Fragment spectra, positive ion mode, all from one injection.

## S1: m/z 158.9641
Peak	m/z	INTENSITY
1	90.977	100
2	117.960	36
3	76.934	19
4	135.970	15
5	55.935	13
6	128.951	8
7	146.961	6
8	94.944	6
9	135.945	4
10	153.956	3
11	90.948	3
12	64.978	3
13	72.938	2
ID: Reads as inorganic or metal-containing ion. Estimated probability 0.80. Elutes at 14.0 min.

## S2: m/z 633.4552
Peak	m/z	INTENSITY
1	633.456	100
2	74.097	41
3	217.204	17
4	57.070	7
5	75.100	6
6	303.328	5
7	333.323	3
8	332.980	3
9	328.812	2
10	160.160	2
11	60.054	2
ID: Best ion formula, uncertain: C32H66NaO10+. This ion alone may not settle the call. Elutes at 10.8 min.

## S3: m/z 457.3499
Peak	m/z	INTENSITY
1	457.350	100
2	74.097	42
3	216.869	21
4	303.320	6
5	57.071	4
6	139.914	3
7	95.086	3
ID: Composition C24H50NaO6+; not identified further. This ion alone may not settle the call. Elutes at 11.0 min.

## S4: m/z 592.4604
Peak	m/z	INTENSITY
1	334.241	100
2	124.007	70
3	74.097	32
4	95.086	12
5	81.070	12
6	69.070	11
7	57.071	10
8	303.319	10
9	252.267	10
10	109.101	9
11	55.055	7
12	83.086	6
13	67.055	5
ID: Peaks explained: 124.007 C2H6NO3S+, 95.086 C7H11+, 81.070 C6H9+, 74.097 C4H12N+. Composition C32H66NO6S+; not identified further. Class: Fatty Acyls. Estimated probability 1.00. Elutes at 11.8 min.

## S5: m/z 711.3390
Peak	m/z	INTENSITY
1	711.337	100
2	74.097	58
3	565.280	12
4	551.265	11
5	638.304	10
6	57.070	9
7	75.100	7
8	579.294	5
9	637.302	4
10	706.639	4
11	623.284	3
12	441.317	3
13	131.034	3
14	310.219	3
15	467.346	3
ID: Fragments with one fitting formula: 131.034 C5H7O4+, 57.070 C4H9+. No formula scored well. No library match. Elutes at 10.8 min.

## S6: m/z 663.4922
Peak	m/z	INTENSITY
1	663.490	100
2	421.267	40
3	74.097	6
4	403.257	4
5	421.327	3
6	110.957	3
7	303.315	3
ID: Main product ions: 421.267 C21H38N2NaO5+, 403.257 C21H36N2NaO4+, 74.097 C4H12N+. Best ion formula, uncertain: C36H68N2NaO7+. Estimated probability 0.52. Elutes at 12.6 min.
Candidates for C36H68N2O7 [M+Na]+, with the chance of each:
  CC(C)CCCCCCCCCCCC(=O)OC(CCCCCCCCCCC(C)C)CC(=O)NCC(=O)NC(CO)C(=O)O (0.39)
  none of these (0.61)

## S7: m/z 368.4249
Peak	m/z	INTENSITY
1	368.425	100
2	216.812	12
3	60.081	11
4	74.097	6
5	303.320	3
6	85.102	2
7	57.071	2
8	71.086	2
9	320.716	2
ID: Main product ions: 85.102 C6H13+, 74.097 C4H12N+, 71.086 C5H11+, 60.081 C3H10N+, 57.071 C4H9+. Best ion formula, uncertain: C25H54N+. Class: Organonitrogen compounds. Estimated probability 0.77. Elutes at 12.0 min.

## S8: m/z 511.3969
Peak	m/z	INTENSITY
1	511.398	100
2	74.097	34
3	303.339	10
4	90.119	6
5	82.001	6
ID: Best ion formula, uncertain: C28H56NaO6+. This ion alone may not settle the call. Elutes at 11.4 min.

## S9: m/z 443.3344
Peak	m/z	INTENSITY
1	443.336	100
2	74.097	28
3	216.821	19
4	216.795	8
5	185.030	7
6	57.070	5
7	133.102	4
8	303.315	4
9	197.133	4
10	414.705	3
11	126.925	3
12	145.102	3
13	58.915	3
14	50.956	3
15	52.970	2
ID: Composition C23H48NaO6+; not identified further. This ion alone may not settle the call. Elutes at 10.8 min.

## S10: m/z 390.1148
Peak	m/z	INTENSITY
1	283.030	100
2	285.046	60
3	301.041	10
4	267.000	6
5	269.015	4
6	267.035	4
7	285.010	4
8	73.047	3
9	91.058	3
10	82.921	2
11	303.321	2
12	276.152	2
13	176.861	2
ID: Ranked ion formulas (unconfirmed): C23H20NO3S+, score 0.14. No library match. Elutes at 15.6 min.

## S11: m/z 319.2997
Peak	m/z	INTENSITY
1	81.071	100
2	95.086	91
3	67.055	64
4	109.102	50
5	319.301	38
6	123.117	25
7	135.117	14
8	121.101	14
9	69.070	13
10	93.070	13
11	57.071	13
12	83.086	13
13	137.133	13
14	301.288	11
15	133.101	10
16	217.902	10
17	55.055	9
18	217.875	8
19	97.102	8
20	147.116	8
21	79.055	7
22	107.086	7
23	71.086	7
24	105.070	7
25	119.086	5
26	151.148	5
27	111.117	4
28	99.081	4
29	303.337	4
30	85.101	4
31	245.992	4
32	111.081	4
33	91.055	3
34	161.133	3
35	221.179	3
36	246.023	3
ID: Main product ions: 109.102 C8H13+, 95.086 C7H11+, 81.071 C6H9+, 67.055 C5H7+. C22H39O+; most likely C22H40O2 as [M+H-H2O]+. No structure assigned. Class: Fatty Acyls. Estimated probability 0.83. Elutes at 11.6 min.

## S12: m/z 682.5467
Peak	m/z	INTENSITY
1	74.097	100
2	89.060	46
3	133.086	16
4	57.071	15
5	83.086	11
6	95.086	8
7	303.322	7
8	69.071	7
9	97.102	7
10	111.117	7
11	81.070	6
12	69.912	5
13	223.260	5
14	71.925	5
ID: Best ion formula, uncertain: C36H76NO10+. This ion alone may not settle the call. Estimated probability 0.84. Elutes at 11.4 min.

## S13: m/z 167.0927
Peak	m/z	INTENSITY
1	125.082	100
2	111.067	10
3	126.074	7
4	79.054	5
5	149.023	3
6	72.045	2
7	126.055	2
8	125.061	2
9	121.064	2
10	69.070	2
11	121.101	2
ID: Neutral losses: C2H2O to 125.082. Assigned ions: 125.082 C5H9N4+, 111.067 C4H7N4+. C7H11N4O+; most likely C7H10N4O as [M+H]+. No structure assigned. Class: Organonitrogen compounds. Estimated probability 0.75. Elutes at 15.8 min.
Candidates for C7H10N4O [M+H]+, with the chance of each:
  CC(=O)Nc1nc(C)nc(C)n1 (in silico) (0.09)
  CC(=O)Nc1nnc(C)c(C)n1 (in silico) (0.07)
  none of these (0.84)

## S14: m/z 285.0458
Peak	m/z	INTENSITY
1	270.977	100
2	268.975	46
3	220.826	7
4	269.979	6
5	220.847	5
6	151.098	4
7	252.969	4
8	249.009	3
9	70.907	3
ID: Reads as inorganic or metal-containing ion. Estimated probability 0.80. Elutes at 16.0 min.

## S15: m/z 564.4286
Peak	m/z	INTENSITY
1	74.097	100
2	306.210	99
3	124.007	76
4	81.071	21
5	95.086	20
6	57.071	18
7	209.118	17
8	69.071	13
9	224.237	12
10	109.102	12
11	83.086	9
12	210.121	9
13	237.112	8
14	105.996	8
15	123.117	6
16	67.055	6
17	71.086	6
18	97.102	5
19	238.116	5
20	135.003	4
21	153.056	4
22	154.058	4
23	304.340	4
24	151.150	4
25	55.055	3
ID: Fragments with one fitting formula: 123.117 C9H15+, 109.102 C8H13+, 95.086 C7H11+, 83.086 C6H11+, 71.086 C5H11+. No formula scored well. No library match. Elutes at 11.2 min.

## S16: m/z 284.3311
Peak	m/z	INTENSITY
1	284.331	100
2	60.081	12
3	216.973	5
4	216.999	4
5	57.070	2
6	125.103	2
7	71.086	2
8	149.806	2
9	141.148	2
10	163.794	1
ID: Main product ions: 71.086 C5H11+, 60.081 C3H10N+, 57.070 C4H9+. Composition C19H42N+; not identified further. Elutes at 11.1 min.

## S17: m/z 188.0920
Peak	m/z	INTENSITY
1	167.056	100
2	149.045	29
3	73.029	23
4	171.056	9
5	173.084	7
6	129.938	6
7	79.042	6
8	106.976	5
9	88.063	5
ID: Reads as siloxane background ion. Estimated probability 0.95. Elutes at 13.9 min.

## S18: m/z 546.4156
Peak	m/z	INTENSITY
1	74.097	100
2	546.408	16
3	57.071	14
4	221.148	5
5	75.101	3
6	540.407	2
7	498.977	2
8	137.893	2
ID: Ranked ion formulas (unconfirmed): C33H56NO5+, score 0.54. If C33H56NO5+: main product ions: 74.097 C4H12N+, 57.071 C4H9+. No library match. Elutes at 10.9 min.

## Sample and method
Source given for the study: environmental samples
Instrument: Q Exactive HF
Preparation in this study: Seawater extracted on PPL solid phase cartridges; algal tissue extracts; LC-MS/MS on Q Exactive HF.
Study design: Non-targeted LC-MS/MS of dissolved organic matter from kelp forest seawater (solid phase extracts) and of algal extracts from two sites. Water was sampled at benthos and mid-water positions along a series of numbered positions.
Material: seawater dissolved organic matter
Water position: Mid_water
Setting: kelp forest site 1
Extract: PPL solid phase extraction
Dataset: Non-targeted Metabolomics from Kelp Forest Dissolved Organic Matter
